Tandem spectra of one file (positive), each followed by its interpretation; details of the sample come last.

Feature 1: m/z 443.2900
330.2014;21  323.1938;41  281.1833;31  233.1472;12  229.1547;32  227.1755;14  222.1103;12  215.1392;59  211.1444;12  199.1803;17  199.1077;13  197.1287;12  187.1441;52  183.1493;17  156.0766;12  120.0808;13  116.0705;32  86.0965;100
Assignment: By mass alone: 156.0766 C6H10N3O2+, 120.0808 C8H10N+, 116.0705 C5H10NO2+, 86.0965 C5H12N+. Commonly read as 86.0965 (leucine or isoleucine immonium), though other structures fit. Observed at 148 s.

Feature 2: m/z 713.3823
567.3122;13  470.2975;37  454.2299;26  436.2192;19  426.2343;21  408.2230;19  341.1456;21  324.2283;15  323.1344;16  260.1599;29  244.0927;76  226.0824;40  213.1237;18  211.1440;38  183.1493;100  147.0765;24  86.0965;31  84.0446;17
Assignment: By mass alone: 147.0765 C5H11N2O3+, 86.0965 C5H12N+, 84.0446 C4H6NO+. Commonly read as 86.0965 (leucine or isoleucine immonium), 84.0446 (glutamate or glutamine fragment), though other structures fit. Observed at 129 s.

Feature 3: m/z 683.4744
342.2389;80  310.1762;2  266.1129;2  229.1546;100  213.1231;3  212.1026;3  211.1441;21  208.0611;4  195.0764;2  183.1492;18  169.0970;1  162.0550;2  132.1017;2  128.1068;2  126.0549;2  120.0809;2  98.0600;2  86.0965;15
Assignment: Best ion formula, uncertain: C34H63N6O8+. Observed at 139 s.
Fragment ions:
  86.0965 C5H12N+
  183.1492 C10H19N2O+
  211.1441 C11H19N2O2+
  229.1546 C11H21N2O3+
  342.2389 C17H32N3O4+

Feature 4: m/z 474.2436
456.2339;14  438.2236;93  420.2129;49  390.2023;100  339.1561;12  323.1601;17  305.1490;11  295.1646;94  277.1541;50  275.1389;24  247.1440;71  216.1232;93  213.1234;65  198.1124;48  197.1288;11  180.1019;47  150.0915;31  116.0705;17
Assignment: Ion C21H36N3O9+, likely [M+H]+ of C21H35N3O9; structure open. A better scan would help confirm this. Observed at 33 s.
Possible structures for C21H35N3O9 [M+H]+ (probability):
  CC(C)C(NCC(=O)C(O)C(O)C(O)CO)C(=O)N1CCCC1C(=O)N1CCCC1C(=O)O (in silico) (0.15)
  other (0.85)
Fragment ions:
  116.0705 C5H10NO2+
  150.0915 C9H12NO+
  180.1019 C10H14NO2+
  197.1288 C10H17N2O2+
  198.1124 C10H16NO3+
  213.1234 C10H17N2O3+
  216.1232 C10H18NO4+
  247.1440 C14H19N2O2+
  277.1541 C15H21N2O3+
  295.1646 C15H23N2O4+
  323.1601 C16H23N2O5+
  339.1561 C16H23N2O6+
  390.2023 C20H28N3O5+ (loss of CH8O4)
  420.2129 C21H30N3O6+ (loss of 3 H2O)
  438.2236 C21H32N3O7+ (loss of 2 H2O)
  456.2339 C21H34N3O8+ (loss of H2O)

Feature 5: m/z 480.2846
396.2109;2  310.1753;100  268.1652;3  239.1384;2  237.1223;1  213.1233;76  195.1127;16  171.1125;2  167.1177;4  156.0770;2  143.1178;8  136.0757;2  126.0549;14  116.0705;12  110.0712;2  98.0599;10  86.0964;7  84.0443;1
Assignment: Best ion formula, uncertain: C28H38N3O4+. Another ion of the same compound would help confirm this. Observed at 113 s.
Fragment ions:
  86.0964 C5H12N+
  98.0599 C5H8NO+
  116.0705 C5H10NO2+
  126.0549 C6H8NO2+
  143.1178 C7H15N2O+
  195.1127 C10H15N2O2+
  213.1233 C10H17N2O3+
  310.1753 C15H24N3O4+

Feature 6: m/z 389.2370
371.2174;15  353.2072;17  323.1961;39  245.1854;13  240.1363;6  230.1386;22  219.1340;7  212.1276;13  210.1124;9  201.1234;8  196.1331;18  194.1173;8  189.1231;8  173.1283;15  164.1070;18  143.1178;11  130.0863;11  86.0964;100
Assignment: Ion C17H33N4O6+, likely [M+H]+ of C17H32N4O6; structure open. A better scan would help confirm this. Observed at 117 s.
Fragment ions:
  86.0964 C5H12N+
  130.0863 C6H12NO2+
  143.1178 C7H15N2O+
  164.1070 C10H14NO+
  173.1283 C8H17N2O2+
  189.1231 C8H17N2O3+
  194.1173 C11H16NO2+
  196.1331 C11H18NO2+
  201.1234 C9H17N2O3+
  210.1124 C11H16NO3+
  212.1276 C11H18NO3+
  219.1340 C9H19N2O4+
  230.1386 C11H20NO4+
  245.1854 C12H25N2O3+

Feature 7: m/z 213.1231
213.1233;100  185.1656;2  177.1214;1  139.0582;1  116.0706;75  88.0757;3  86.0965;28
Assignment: Ion C10H17N2O3+, likely [M+H]+ of C10H16N2O3; structure open. Likely class: Carboxylic acids and derivatives. Observed at 92 s.
Possible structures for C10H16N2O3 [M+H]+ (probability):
  Pro-Pro, O=C(O)C1CCCN1C(=O)C1CCCN1 (0.44)
  other (0.56)
Fragment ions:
  86.0965 C5H12N+
  116.0706 C5H10NO2+ (loss of C5H7NO)
  213.1233 C10H17N2O3+ (precursor)

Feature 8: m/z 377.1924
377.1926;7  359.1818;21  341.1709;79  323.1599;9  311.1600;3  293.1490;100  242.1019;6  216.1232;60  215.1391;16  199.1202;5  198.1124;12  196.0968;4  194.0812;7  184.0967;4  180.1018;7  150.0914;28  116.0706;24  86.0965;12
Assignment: Ion C16H29N2O8+, likely [M+H]+ of C16H28N2O8; structure open. Likely class: Carboxylic acids and derivatives. Observed at 33 s.
Possible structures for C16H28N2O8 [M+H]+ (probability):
  CC(C)C(NCC(=O)C(O)C(O)C(O)CO)C(=O)N1CCCC1C(=O)O (in silico) (0.09)
  CC(C)C(NCC1(O)OC(CO)C(O)C1O)C(=O)N1CCCC1C(=O)O (in silico) (0.05)
  other (0.86)
Fragment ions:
  86.0965 C5H12N+
  116.0706 C5H10NO2+
  150.0914 C9H12NO+
  180.1018 C10H14NO2+
  184.0967 C9H14NO3+
  194.0812 C10H12NO3+
  196.0968 C10H14NO3+
  198.1124 C10H16NO3+
  215.1391 C10H19N2O3+
  216.1232 C10H18NO4+
  242.1019 C11H16NO5+
  293.1490 C15H21N2O4+ (loss of CH8O4)
  323.1599 C16H23N2O5+ (loss of 3 H2O)
  341.1709 C16H25N2O6+ (loss of 2 H2O)
  359.1818 C16H27N2O7+ (loss of H2O)
  377.1926 C16H29N2O8+ (precursor)

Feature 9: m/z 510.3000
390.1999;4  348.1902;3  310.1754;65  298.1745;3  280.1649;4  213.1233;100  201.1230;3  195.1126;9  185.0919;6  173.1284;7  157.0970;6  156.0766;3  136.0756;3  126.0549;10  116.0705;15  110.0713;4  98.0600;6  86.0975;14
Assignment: Ranked ion formulas (unconfirmed): C26H44N3O5S+ 0.12. By mass alone: 116.0705 C5H10NO2+. Observed at 110 s.

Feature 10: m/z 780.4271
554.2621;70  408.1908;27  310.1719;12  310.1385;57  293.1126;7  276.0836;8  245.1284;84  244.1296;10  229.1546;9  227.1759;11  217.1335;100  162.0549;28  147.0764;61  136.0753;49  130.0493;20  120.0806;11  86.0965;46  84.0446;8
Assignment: By mass alone: 147.0764 C5H11N2O3+, 130.0493 C5H8NO3+, 120.0806 C8H10N+, 86.0965 C5H12N+, 84.0446 C4H6NO+. Commonly read as 86.0965 (leucine or isoleucine immonium), though other structures fit. Observed at 177 s.

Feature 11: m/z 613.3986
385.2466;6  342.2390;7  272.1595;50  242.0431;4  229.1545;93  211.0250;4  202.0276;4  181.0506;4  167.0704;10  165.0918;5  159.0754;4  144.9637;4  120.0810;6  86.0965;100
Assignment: By mass alone: 120.0810 C8H10N+, 86.0965 C5H12N+. Commonly read as 86.0965 (leucine or isoleucine immonium), though other structures fit. Observed at 184 s.

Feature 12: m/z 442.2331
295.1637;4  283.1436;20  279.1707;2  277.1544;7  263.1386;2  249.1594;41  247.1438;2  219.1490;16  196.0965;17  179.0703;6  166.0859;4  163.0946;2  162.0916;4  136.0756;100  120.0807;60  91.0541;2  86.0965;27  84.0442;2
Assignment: Ion C24H32N3O5+, likely [M+H]+ of C24H31N3O5; structure open. Observed at 168 s.
Possible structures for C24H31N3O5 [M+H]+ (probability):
  Tyr-Leu-Phe, CC(C)CC(NC(=O)C(N)Cc1ccc(O)cc1)C(=O)NC(Cc1ccccc1)C(=O)O (0.06)
  Tyr-Phe-Leu, CC(C)CC(NC(=O)C(Cc1ccccc1)NC(=O)C(N)Cc1ccc(O)cc1)C(=O)O (0.05)
  Tyr-Phe-Ile, CCC(C)C(NC(=O)C(Cc1ccccc1)NC(=O)C(N)Cc1ccc(O)cc1)C(=O)O (0.04)
  other (0.85)
Fragment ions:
  86.0965 C5H12N+
  120.0807 C8H10N+
  136.0756 C8H10NO+
  166.0859 C9H12NO2+
  179.0703 C10H11O3+
  196.0965 C10H14NO3+
  219.1490 C13H19N2O+
  249.1594 C14H21N2O2+
  277.1544 C15H21N2O3+
  283.1436 C17H19N2O2+
  295.1637 C15H23N2O4+

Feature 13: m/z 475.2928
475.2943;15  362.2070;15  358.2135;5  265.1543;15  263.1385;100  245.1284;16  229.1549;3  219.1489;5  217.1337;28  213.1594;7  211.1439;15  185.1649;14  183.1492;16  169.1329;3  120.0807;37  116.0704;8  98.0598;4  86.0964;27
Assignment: Best ion formula, uncertain: C25H39N4O5+. Observed at 170 s.
Fragment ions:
  86.0964 C5H12N+
  116.0704 C5H10NO2+
  120.0807 C8H10N+
  183.1492 C10H19N2O+
  185.1649 C10H21N2O+
  211.1439 C11H19N2O2+
  213.1594 C11H21N2O2+
  217.1337 C13H17N2O+
  219.1489 C13H19N2O+
  245.1284 C14H17N2O2+
  263.1385 C14H19N2O3+
  265.1543 C14H21N2O3+
  358.2135 C20H28N3O3+
  362.2070 C19H28N3O4+
  475.2943 C25H39N4O5+ (precursor)

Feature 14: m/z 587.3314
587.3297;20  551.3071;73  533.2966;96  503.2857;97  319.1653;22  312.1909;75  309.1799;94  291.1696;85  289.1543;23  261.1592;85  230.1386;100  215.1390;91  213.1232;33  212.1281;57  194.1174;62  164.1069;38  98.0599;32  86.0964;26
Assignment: By mass alone: 86.0964 C5H12N+. Commonly read as 86.0964 (leucine or isoleucine immonium), though other structures fit. Observed at 125 s.

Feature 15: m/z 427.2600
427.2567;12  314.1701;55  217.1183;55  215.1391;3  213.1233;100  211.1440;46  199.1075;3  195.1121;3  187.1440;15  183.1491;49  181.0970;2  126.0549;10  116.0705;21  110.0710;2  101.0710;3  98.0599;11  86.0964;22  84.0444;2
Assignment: By mass alone: 116.0705 C5H10NO2+, 86.0964 C5H12N+. Commonly read as 86.0964 (leucine or isoleucine immonium), though other structures fit. Observed at 89 s.

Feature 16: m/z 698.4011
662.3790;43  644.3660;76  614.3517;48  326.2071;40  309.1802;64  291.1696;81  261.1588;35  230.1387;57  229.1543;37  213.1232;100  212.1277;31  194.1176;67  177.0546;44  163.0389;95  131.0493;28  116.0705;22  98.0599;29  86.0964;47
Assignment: Losses from the precursor: 2 H2O to 662.3790. By mass alone: 116.0705 C5H10NO2+, 86.0964 C5H12N+. Commonly read as 86.0964 (leucine or isoleucine immonium), though other structures fit. Observed at 159 s.

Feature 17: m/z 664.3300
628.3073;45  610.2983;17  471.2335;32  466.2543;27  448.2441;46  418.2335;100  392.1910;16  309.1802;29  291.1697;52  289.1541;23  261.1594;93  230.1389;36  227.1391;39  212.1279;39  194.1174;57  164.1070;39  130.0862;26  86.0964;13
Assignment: Ranked ion formulas (unconfirmed): C29H50N3O14+ 0.18. Losses from the precursor: 2 H2O to 628.3073, 3 H2O to 610.2983. By mass alone: 86.0964 C5H12N+. Observed at 119 s.

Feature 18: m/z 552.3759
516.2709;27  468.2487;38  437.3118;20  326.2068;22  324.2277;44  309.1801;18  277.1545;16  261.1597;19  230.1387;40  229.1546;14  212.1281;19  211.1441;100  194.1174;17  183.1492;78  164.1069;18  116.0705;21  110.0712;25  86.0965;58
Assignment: Ion C28H50N5O6+, likely [M+H]+ of C28H49N5O6; structure open. A better scan would help confirm this. Observed at 172 s.
Possible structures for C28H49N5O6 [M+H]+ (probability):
  CC(C)CC(N)C(=O)N1CCCC1C(=O)NC(CC(C)C)C(=O)N1CCCC1C(=O)NC(CC(C)C)C(=O)O (0.26)
  CCC(C)C(N)C(=O)N1CCCC1C(=O)NC(C(=O)N1CCCC1C(=O)NC(C(=O)O)C(C)CC)C(C)CC (in silico) (0.08)
  other (0.66)
Fragment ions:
  86.0965 C5H12N+
  110.0712 C5H8N3+
  116.0705 C5H10NO2+
  164.1069 C10H14NO+
  183.1492 C10H19N2O+
  194.1174 C11H16NO2+
  211.1441 C11H19N2O2+
  212.1281 C11H18NO3+
  229.1546 C11H21N2O3+
  230.1387 C11H20NO4+
  261.1597 C15H21N2O2+
  277.1545 C15H21N2O3+
  309.1801 C16H25N2O4+
  324.2277 C17H30N3O3+
  326.2068 C16H28N3O4+
  437.3118 C23H41N4O4+

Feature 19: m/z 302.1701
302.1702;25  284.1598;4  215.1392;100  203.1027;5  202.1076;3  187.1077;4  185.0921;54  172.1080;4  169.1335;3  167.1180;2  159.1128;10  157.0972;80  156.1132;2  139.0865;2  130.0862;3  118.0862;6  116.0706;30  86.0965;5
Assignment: Tentatively Ser-Pro-Val, CC(C)C(NC(=O)C1CCCN1C(=O)C(N)CO)C(=O)O or a related isomer (C13H23N3O5, [M+H]+). Observed at 32 s.
Possible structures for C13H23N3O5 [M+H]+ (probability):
  Ser-Pro-Val, CC(C)C(NC(=O)C1CCCN1C(=O)C(N)CO)C(=O)O (0.69)
  other (0.31)
Fragment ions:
  86.0965 C5H12N+
  116.0706 C5H10NO2+
  118.0862 C5H12NO2+
  157.0972 C7H13N2O2+
  159.1128 C7H15N2O2+
  172.1080 C7H14N3O2+
  185.0921 C8H13N2O3+
  203.1027 C8H15N2O4+ (loss of C5H9NO)
  215.1392 C10H19N2O3+ (loss of C3H5NO2)
  284.1598 C13H22N3O4+ (loss of H2O)
  302.1702 C13H24N3O5+ (precursor)

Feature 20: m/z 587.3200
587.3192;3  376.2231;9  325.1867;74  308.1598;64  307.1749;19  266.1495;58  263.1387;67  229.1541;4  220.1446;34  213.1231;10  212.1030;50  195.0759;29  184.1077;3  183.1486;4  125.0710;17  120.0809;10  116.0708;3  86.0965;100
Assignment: By mass alone: 125.0710 C6H9N2O+, 120.0809 C8H10N+, 86.0965 C5H12N+. Commonly read as 86.0965 (leucine or isoleucine immonium), though other structures fit. Observed at 169 s.

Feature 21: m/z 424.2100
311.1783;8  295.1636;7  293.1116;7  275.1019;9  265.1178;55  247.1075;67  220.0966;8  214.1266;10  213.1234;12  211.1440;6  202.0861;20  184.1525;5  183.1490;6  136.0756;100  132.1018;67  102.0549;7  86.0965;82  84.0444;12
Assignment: Tentatively Glu-Leu-Tyr, CC(C)CC(NC(=O)C(N)CCC(=O)O)C(=O)NC(Cc1ccc(O)cc1)C(=O)O or a related isomer (C20H29N3O7, [M+H]+). Observed at 123 s.
Fragment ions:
  84.0444 C4H6NO+
  86.0965 C5H12N+
  102.0549 C4H8NO2+
  132.1018 C6H14NO2+
  136.0756 C8H10NO+
  183.1490 C10H19N2O+
  202.0861 C12H12NO2+
  211.1440 C11H19N2O2+
  213.1234 C10H17N2O3+
  220.0966 C12H14NO3+
  247.1075 C13H15N2O3+
  265.1178 C13H17N2O4+
  275.1019 C14H15N2O4+
  293.1116 C14H17N2O5+
  295.1636 C15H23N2O4+

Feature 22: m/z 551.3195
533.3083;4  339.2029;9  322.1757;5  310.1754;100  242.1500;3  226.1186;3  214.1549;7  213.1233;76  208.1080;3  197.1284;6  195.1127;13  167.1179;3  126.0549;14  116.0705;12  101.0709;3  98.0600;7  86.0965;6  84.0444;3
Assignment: By mass alone: 116.0705 C5H10NO2+, 86.0965 C5H12N+. Observed at 109 s.

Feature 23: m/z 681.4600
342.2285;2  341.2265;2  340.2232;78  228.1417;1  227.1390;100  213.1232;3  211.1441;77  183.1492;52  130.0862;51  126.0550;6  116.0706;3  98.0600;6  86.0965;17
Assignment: Ranked ion formulas (unconfirmed): C37H66N2O7P+ 0.20. By mass alone: 126.0550 C6H8NO2+, 86.0965 C5H12N+. Commonly read as 86.0965 (leucine or isoleucine immonium), though other structures fit. Observed at 121 s.

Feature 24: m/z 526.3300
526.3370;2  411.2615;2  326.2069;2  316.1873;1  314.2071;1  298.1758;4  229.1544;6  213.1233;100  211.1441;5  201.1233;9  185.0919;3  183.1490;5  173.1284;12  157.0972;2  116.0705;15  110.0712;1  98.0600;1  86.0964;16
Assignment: Ranked ion formulas (unconfirmed): C27H48N3O5S+ 0.09. By mass alone: 116.0705 C5H10NO2+, 86.0964 C5H12N+. Commonly read as 86.0964 (leucine or isoleucine immonium), though other structures fit. Observed at 142 s.

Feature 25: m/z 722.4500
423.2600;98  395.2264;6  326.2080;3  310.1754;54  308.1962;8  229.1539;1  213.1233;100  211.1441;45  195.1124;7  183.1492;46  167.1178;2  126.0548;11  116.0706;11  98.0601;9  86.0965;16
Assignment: By mass alone: 116.0706 C5H10NO2+, 98.0601 C5H8NO+, 86.0965 C5H12N+. Commonly read as 86.0965 (leucine or isoleucine immonium), though other structures fit. Observed at 101 s.

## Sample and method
Species: Zea mays, Bacillus subtilis
MS platform: Q-Exactive
Preparation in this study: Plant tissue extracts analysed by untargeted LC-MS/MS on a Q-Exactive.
Material: seed
Time: time point T3
Project: Corn Time Laps II
Tags: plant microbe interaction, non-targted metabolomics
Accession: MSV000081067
